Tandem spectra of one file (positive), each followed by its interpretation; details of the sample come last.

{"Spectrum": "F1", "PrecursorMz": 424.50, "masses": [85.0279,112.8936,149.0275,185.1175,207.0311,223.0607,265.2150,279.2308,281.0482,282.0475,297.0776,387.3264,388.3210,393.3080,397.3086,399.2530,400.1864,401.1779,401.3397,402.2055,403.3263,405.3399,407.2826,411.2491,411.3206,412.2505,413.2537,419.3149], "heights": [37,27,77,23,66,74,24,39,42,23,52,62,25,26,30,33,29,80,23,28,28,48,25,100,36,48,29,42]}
Reads as siloxane background ion. This scan alone may not settle the call. RT 19.3 min.

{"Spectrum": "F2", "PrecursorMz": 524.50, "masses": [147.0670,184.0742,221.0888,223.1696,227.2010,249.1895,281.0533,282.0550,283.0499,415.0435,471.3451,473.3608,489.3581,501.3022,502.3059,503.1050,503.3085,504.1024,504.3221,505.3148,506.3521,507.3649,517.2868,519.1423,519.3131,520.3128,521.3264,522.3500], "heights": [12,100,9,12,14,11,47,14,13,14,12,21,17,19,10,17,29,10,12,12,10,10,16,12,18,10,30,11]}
Reads as siloxane background ion. This scan alone may not settle the call. RT 19.3 min.

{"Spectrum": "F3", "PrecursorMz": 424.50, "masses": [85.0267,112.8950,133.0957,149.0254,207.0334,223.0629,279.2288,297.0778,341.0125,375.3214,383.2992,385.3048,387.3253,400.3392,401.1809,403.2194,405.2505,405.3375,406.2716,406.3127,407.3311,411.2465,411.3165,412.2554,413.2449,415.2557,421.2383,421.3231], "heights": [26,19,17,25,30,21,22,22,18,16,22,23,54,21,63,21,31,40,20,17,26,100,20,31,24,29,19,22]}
Reads as siloxane background ion. This scan alone may not settle the call. RT 19.3 min.

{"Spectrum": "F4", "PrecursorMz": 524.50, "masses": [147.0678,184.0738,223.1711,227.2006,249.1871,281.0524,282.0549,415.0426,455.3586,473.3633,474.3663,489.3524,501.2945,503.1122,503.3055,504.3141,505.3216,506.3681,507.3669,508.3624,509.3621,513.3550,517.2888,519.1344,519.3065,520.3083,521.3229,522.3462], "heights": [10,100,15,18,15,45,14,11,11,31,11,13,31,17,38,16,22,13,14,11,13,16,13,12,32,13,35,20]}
Reads as siloxane background ion. This scan alone may not settle the call. RT 19.3 min.

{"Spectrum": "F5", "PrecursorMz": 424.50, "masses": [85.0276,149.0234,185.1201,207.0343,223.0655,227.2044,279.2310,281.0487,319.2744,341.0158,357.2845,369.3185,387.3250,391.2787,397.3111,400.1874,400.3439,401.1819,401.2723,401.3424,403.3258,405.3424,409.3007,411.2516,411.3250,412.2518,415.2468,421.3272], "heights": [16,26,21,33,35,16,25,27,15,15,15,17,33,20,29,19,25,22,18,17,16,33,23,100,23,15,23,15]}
Reads as siloxane background ion. This scan alone may not settle the call. RT 19.3 min.

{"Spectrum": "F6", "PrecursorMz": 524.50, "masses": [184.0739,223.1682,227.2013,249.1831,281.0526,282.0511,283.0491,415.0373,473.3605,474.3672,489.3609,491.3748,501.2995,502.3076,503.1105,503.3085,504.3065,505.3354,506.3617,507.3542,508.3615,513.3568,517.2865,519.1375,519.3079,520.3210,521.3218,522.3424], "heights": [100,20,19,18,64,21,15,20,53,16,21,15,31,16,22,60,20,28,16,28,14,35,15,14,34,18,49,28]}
Reads as siloxane background ion. This scan alone may not settle the call. RT 19.3 min.

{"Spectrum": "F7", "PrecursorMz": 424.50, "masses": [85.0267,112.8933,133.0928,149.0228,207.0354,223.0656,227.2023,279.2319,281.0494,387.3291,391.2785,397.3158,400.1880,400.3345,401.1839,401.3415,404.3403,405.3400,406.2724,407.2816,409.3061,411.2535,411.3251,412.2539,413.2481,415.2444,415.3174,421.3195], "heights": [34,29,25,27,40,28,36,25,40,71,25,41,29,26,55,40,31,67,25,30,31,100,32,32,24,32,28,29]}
Reads as siloxane background ion. This scan alone may not settle the call. RT 19.3 min.

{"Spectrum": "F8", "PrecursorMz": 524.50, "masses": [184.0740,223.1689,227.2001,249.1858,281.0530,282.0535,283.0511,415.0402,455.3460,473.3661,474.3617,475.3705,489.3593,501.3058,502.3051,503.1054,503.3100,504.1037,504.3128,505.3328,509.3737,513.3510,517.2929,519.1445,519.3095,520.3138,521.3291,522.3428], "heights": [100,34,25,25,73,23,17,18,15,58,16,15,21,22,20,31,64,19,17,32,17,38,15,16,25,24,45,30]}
Reads as siloxane background ion. This scan alone may not settle the call. RT 19.3 min.

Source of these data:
Source: Homo sapiens
Instrument: TripleTOF 5600+
Clinical group: NASH with hepatocellular carcinoma
Material: serum
Method: SWATH positive mode
Dataset: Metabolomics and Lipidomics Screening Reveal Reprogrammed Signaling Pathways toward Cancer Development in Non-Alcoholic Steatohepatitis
